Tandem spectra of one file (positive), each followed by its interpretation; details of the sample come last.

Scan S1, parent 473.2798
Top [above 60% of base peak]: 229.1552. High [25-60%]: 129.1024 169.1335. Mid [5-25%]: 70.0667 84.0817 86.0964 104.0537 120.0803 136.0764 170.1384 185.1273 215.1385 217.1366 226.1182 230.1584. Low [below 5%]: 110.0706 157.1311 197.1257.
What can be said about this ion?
Small ions: 169.1335 C9H17N2O+, 136.0764 C8H10NO+, 129.1024 C6H13N2O+, 86.0964 C5H12N+. Observed at 3.5 min.

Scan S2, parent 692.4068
Top [above 60% of base peak]: 133.0865 [C6H13O3+]. High [25-60%]: 89.0600 [C4H9O2+] 155.0702 [C8H11O3+] 177.1118 [C8H17O4+] 675.3796 [C30H59O16+ (loss of NH3)] 676.3797. Mid [5-25%]: 86.0978 87.0438 [C4H7O2+] 111.0444 [C6H7O2+] 125.0603 [C7H9O2+] 129.0539 [C6H9O3+] 129.1025 136.0748 173.0811 [C8H13O4+] 173.1303 199.0971 [C10H15O4+] 201.1242 692.4037 [precursor].
What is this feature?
C30H62NO16+; most likely C30H58O16 as [M+NH4]+. No structure assigned. Observed at 3.5 min.
Structure candidates for C30H58O16 [M+NH4]+, most likely first: OCCOCCOCCOCCOCCOCCOC1COC2C(OCCOCCOCCOCCOCCOCCO)COC12 (in silico): 8%; O=C(O)CCCCC(=O)OCCOCCOCCOCCOCCOCCOCCOCCOCCOCCOCCOCCO: 4%; O=C(CCCCC(=O)OCCOCCOCCOCCOCCOCCO)OCCOCCOCCOCCOCCOCCO (in silico): 3%; something else: 85%

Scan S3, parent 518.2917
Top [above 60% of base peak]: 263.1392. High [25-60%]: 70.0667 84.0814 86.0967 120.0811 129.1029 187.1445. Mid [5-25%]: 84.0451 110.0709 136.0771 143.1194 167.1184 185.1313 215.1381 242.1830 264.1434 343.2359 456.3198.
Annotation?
Small ions: 167.1184 C9H15N2O+, 129.1029 C6H13N2O+, 120.0811 C8H10N+, 110.0709 C5H8N3+, 86.0967 C5H12N+, 84.0814 C5H10N+. Observed at 3.5 min.

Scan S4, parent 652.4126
Top [above 60% of base peak]: 133.0862 [C6H13O3+ (piece *CCOCCOCCO)]. High [25-60%]: 89.0605 [C4H9O2+ (piece *CCOCCO)] 177.1122 [C8H17O4+ (piece *CCOCCOCCOCCO)]. Mid [5-25%]: 87.0449 [C4H7O2+] 131.0701 [C6H11O3+] 134.0896 175.0972 [C8H15O4+] 221.1379 [C10H21O5+ (piece *CCOCCOCCOCCOCCO)] 635.3842 [C28H59O15+ (loss of NH3)] 636.3881 652.4114 [precursor]. Low [below 5%]: 90.0637 178.1159 219.1228 265.1649 [C12H25O6+ (piece *CCOCCOCCOCCOCCOCCO)] 309.1914 353.2175 591.3562.
What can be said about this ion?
[M+NH4]+ of C28H58O15, probably HO-PEG14-OH, OCCOCCOCCOCCOCCOCCOCCOCCOCCOCCOCCOCCOCCOCCO. Observed at 3.5 min.
Structure candidates for C28H58O15 [M+NH4]+, most likely first: HO-PEG14-OH, OCCOCCOCCOCCOCCOCCOCCOCCOCCOCCOCCOCCOCCOCCO: 86%; something else: 14%

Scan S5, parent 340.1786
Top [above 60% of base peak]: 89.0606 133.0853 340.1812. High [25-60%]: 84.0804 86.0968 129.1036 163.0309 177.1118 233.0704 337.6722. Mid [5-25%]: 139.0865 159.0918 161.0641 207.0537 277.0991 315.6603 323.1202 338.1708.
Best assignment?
Small ions: 159.0918 C10H11N2+, 139.0865 C7H11N2O+, 86.0968 C5H12N+, 84.0804 C5H10N+. Observed at 3.5 min.

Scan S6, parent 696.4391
Top [above 60% of base peak]: 133.0865 [C6H13O3+ (piece *CCOCCOCCO)]. High [25-60%]: 89.0604 [C4H9O2+ (piece *CCOCCO)] 177.1125 [C8H17O4+ (piece *CCOCCOCCOCCO)]. Mid [5-25%]: 87.0457 131.0711 [C6H11O3+] 134.0902 175.0970 [C8H15O4+] 221.1385 [C10H21O5+ (piece *CCOCCOCCOCCOCCO)] 265.1637 679.4121 [C30H63O16+ (loss of NH3)] 680.4125 696.4376 [precursor]. Low [below 5%]: 90.0639 129.1027 178.1156 309.1908 353.2171 397.2452.
What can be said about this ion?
[M+NH4]+ of C30H62O16, probably HO-PEG15-OH, OCCOCCOCCOCCOCCOCCOCCOCCOCCOCCOCCOCCOCCOCCOCCO. Likely class: Organooxygen compounds. Observed at 3.6 min.
Structure candidates for C30H62O16 [M+NH4]+, most likely first: HO-PEG15-OH, OCCOCCOCCOCCOCCOCCOCCOCCOCCOCCOCCOCCOCCOCCOCCO: 76%; something else: 24%

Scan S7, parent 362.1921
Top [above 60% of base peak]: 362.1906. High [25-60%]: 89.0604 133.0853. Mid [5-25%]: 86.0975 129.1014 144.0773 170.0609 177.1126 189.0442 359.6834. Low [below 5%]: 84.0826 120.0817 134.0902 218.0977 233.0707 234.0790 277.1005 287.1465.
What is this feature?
Small ions: 144.0773 C5H10N3O2+, 89.0604 C4H9O2+. Observed at 3.6 min.

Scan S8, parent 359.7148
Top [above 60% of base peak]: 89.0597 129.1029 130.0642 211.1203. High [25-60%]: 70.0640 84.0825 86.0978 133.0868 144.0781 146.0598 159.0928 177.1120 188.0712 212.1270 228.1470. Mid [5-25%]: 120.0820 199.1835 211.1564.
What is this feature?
Small ions: 129.1029 C6H13N2O+, 89.0597 C4H9O2+. Observed at 3.6 min.

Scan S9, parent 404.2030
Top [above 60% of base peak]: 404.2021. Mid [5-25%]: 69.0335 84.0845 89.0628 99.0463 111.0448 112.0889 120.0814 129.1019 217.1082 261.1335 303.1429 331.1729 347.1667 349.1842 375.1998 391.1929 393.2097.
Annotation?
Small ions: 120.0814 C8H10N+, 69.0335 C4H5O+. Observed at 3.6 min.

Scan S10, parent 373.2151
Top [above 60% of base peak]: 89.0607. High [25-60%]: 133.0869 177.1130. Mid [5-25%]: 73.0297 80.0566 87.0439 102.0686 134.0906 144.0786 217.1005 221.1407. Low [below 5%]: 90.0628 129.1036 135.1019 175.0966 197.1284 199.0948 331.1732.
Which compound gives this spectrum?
Probably not a sample metabolite as such: magnesium adduct ion, MgC17H35NO4S+. Observed at 3.6 min.

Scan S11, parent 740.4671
Top [above 60% of base peak]: 133.0867 [C6H13O3+]. High [25-60%]: 89.0609 177.1125 [C8H17O4+]. Mid [5-25%]: 87.0445 [C4H7O2+] 131.0717 134.0898 175.0977 [C8H15O4+] 178.1164 221.1383 [C10H21O5+] 265.1662 309.1927 723.4382 [C32H67O17+ (loss of NH3)] 724.4427 740.4666 [precursor]. Low [below 5%]: 129.1029 219.1235 [C10H19O5+] 353.2209 737.4507.
Annotation?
[M+NH4]+ of C32H66O17; best candidate, uncertain: HO-PEG16-OH, OCCOCCOCCOCCOCCOCCOCCOCCOCCOCCOCCOCCOCCOCCOCCOCCO. Likely class: Organooxygen compounds. Observed at 3.7 min.
Structure candidates for C32H66O17 [M+NH4]+, most likely first: HO-PEG16-OH, OCCOCCOCCOCCOCCOCCOCCOCCOCCOCCOCCOCCOCCOCCOCCOCCO: 68%; something else: 32%

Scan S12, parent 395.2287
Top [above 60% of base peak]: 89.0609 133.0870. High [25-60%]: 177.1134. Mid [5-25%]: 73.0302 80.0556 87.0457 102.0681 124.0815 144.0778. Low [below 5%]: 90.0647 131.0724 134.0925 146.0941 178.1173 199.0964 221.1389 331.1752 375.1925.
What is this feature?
Probably not a sample metabolite as such: magnesium adduct ion, MgC18H33N3O5+. Observed at 3.7 min.

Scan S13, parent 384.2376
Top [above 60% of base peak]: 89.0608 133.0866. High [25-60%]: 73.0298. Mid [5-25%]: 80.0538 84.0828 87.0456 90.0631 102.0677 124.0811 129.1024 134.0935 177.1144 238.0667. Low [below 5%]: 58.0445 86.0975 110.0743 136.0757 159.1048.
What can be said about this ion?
Small ions: 133.0866 C6H13O3+, 129.1024 C6H13N2O+. Observed at 3.7 min.

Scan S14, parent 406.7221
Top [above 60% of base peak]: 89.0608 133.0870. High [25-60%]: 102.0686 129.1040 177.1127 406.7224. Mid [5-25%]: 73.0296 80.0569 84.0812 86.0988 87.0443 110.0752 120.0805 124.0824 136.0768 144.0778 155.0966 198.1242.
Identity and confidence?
Small ions: 120.0805 C8H10N+, 87.0443 C4H7O2+, 84.0812 C5H10N+. Observed at 3.7 min.

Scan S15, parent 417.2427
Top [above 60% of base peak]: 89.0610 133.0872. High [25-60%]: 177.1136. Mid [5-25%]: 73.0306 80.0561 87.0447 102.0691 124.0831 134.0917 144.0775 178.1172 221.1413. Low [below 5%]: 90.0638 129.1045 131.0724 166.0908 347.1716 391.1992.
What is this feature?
Probably not a sample metabolite as such: magnesium adduct ion, MgC13H37N4O9+. Observed at 3.7 min.

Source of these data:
Sample origin: Homo sapiens
Acquired on: maXis
Preparation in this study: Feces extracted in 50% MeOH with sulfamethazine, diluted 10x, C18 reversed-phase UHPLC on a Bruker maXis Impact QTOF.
Sample metadata: method: C18 RP-UHPLC, Bruker maXis Impact; extract: 50% methanol; clinical group: HIV infection with opioid and methamphetamine addiction; material: feces; treatment: with buffer
Project: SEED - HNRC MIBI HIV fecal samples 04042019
Tags: CMI, SEED, HIV, fecal, Human
